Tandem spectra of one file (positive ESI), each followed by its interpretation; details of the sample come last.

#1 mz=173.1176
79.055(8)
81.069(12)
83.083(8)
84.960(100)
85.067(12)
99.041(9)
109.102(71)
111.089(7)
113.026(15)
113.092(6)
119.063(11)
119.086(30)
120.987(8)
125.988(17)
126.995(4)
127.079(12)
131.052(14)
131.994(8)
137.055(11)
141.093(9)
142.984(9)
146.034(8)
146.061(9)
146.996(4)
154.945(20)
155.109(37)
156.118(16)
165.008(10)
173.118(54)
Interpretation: Ion C9H17O3+, likely [M+H]+ of C9H16O3; structure open. Much of the strong signal is not assigned to this ion. Eluted at 0.5 min.

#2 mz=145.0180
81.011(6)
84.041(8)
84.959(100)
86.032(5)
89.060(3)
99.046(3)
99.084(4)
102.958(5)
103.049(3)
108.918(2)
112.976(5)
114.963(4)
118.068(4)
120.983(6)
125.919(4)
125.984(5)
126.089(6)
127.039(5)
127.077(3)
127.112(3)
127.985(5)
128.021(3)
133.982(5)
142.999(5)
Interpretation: Likely inorganic or metal-containing ion. Confidence 0.80. Eluted at 0.5 min.

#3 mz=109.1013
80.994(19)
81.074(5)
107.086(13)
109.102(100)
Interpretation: Tentative composition C8H13+. Eluted at 0.6 min.

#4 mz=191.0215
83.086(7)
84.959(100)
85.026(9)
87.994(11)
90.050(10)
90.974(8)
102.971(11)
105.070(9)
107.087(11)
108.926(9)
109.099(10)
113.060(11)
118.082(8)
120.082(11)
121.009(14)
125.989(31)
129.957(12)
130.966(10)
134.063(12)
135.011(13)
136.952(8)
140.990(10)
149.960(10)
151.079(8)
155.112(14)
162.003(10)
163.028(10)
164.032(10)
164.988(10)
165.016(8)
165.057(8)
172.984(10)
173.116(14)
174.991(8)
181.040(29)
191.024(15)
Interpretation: No confident formula. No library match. Eluted at 0.7 min.

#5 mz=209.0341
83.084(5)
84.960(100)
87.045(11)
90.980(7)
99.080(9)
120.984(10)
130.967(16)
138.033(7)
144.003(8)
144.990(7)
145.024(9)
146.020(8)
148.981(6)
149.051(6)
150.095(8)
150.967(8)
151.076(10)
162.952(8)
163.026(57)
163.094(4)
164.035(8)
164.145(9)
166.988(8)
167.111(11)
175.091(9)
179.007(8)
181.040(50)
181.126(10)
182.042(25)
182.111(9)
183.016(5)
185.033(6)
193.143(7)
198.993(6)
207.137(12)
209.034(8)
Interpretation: Mass differences fit CO to 181.040. By mass alone: 87.045 C4H7O2+. No confident formula. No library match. Eluted at 0.7 min.

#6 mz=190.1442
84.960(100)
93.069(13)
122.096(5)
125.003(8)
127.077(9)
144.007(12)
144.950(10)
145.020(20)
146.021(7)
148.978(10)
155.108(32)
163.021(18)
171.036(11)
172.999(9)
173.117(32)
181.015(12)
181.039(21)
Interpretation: Tentative composition C9H20NO3+. Much of the strong signal is not assigned to this ion. Eluted at 0.8 min.

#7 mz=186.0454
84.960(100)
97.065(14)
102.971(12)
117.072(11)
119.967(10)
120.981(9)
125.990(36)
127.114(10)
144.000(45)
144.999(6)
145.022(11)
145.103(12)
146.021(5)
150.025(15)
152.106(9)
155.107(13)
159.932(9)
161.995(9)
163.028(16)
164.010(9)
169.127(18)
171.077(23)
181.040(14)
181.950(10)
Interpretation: Mass differences fit 2 H2O to 150.025, C3H6 to 144.000. No confident formula. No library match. Eluted at 1.0 min.

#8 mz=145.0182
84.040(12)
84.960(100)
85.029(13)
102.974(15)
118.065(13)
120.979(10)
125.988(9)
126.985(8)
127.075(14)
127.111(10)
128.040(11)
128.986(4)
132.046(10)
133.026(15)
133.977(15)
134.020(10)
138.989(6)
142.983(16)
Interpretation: By mass alone: 85.029 C4H5O2+. No confident formula. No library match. Eluted at 1.0 min.

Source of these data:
Instrument: maXis 4G
Run details: run type: blank
Dataset: Nobel twin study blood plasma
Keywords: blood, serum, twins, NAFLD, Cirrhosis
